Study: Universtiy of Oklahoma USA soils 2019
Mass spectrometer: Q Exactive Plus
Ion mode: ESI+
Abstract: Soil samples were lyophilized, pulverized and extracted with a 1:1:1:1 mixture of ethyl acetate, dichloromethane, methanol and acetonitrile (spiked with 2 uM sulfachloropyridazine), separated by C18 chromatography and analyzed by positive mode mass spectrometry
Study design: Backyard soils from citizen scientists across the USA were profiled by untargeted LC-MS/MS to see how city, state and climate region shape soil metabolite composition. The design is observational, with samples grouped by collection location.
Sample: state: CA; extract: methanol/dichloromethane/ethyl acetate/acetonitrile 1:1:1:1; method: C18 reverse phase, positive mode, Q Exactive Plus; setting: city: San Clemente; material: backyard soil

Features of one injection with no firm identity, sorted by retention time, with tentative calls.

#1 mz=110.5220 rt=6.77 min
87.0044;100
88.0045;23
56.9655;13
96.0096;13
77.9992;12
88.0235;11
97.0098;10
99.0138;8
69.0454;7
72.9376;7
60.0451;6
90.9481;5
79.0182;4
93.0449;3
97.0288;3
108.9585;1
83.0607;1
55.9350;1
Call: Unassigned.

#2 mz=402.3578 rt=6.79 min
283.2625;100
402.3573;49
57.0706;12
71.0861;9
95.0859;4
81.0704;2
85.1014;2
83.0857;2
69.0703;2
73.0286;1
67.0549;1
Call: The ion is C23H48NO4+.

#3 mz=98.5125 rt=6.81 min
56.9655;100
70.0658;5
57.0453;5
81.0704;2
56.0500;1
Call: Not annotated.

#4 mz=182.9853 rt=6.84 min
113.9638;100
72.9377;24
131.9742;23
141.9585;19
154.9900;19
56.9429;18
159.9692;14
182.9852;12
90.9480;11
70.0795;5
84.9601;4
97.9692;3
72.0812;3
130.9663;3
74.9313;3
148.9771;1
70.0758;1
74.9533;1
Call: Likely inorganic or metal-containing ion.

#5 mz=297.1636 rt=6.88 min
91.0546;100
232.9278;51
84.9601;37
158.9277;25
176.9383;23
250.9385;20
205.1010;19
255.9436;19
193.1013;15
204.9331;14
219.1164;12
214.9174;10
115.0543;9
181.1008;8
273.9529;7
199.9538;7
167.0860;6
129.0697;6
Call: The ion is C23H21+. A better scan would help confirm this. Some main peaks are unassigned, so the spectrum may be mixed.

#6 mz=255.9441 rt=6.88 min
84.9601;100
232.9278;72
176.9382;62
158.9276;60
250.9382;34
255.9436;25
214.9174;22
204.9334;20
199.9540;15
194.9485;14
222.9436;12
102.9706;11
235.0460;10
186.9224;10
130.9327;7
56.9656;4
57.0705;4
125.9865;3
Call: Likely inorganic or metal-containing ion.

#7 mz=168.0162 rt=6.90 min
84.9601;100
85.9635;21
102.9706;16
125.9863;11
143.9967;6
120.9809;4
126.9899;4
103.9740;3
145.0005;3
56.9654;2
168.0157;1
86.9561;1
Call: Likely inorganic or metal-containing ion.

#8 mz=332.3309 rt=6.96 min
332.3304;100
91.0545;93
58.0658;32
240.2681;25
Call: [M]+ of C23H42N; probably Benzyl-dimethyl-tetradecylammonium, CCCCCCCCCCCCCC[N+](C)(C)Cc1ccccc1 or a near isomer. Class: Benzene and substituted derivatives.
Peaks:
- m/z 58.0658 C3H8N+
- m/z 91.0545 C7H7+
- m/z 240.2681 C16H34N+ (loss of C7H8)
- m/z 332.3304 C23H42N+ (precursor)
Ranked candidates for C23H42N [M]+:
- 0.80 Benzyl-dimethyl-tetradecylammonium, CCCCCCCCCCCCCC[N+](C)(C)Cc1ccccc1
- 0.20 other

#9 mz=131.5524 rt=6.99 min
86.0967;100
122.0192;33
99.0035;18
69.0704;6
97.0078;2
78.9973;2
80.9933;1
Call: No annotation.

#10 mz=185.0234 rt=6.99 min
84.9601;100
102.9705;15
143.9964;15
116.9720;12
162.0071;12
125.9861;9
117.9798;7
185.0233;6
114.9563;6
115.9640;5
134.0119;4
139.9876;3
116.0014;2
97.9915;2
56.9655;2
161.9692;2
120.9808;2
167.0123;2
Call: Reads as calcium adduct ion (CaC5H9N2O3+).

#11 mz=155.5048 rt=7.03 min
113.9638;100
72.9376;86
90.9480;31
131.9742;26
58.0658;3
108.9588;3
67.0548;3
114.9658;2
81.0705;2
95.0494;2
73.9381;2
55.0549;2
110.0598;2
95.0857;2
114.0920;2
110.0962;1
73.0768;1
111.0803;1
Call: Likely inorganic or metal-containing ion.

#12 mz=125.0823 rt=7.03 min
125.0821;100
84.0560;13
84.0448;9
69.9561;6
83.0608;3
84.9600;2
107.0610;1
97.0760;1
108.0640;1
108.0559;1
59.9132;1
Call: The ion is C5H9N4+.

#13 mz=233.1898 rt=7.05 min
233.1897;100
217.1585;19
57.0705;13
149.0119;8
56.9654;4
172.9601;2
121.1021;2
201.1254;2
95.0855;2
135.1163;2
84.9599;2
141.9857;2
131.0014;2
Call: Likely formula C16H24O ([M+H]+, ion C16H25O+).
Peaks:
- m/z 57.0705 C4H9+
- m/z 95.0855 C7H11+
- m/z 121.1021 C9H13+
- m/z 135.1163 C10H15+ (loss of C6H10O)
- m/z 217.1585 C15H21O+ (loss of CH4)
- m/z 233.1897 C16H25O+ (precursor)
Ranked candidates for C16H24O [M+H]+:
- 0.08 1-(3,5-ditert-butylphenyl)ethanone, CC(=O)c1cc(C(C)(C)C)cc(C(C)(C)C)c1
- 0.08 2,6-ditert-butyl-4-ethenylphenol, C=Cc1cc(C(C)(C)C)c(O)c(C(C)(C)C)c1
- 0.84 other

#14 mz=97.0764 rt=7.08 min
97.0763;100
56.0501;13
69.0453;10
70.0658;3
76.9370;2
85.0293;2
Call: Best ion formula, uncertain: C5H9N2+.
Peaks:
- m/z 56.0501 C3H6N+ (loss of C2H3N)
- m/z 69.0453 C3H5N2+ (loss of C2H4)
- m/z 70.0658 C4H8N+ (loss of HCN)
- m/z 97.0763 C5H9N2+ (precursor)

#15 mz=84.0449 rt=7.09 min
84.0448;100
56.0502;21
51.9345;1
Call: Likely formula C4H5NO ([M+H]+, ion C4H6NO+).
Peaks:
- m/z 56.0502 C3H6N+ (loss of CO)
- m/z 84.0448 C4H6NO+ (precursor)

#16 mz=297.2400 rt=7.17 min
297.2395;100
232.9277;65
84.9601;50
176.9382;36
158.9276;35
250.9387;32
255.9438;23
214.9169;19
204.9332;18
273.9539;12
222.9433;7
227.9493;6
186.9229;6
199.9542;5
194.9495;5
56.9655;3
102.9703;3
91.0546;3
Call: Likely inorganic or metal-containing ion.

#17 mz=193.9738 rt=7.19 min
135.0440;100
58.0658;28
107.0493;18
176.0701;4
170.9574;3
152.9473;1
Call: Unassigned.

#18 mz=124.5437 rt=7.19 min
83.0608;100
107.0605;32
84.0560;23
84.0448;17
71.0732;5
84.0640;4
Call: No annotation.

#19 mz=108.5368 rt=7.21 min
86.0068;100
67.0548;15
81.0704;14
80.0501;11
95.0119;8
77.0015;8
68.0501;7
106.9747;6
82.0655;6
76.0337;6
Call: Unknown.

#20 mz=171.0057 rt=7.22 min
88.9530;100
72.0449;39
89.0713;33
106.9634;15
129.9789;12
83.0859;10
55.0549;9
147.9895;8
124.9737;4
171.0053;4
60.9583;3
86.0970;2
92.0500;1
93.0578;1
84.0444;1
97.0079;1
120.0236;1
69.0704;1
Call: Best ion formula, uncertain: C8H4NaO3+. This ion alone may not settle the call. Some main peaks are unassigned, so the spectrum may be mixed.

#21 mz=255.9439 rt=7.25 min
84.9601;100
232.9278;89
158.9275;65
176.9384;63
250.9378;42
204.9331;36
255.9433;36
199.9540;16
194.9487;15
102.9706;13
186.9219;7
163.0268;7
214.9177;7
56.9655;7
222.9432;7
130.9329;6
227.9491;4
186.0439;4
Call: Likely inorganic or metal-containing ion.

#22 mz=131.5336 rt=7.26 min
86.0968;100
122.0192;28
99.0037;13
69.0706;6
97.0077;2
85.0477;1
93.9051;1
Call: Unassigned.

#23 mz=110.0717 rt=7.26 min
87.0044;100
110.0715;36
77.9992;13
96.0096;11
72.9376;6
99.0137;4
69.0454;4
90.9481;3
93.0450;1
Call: Best ion formula, uncertain: C5H8N3+. A better scan would help confirm this. Some main peaks are unassigned, so the spectrum may be mixed.

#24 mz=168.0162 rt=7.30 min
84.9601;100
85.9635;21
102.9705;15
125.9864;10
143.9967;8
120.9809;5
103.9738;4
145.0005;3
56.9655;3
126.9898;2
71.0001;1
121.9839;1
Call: Likely inorganic or metal-containing ion.

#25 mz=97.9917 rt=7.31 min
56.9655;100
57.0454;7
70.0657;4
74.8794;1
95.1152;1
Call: Likely inorganic or metal-containing ion. A better scan would help confirm this.
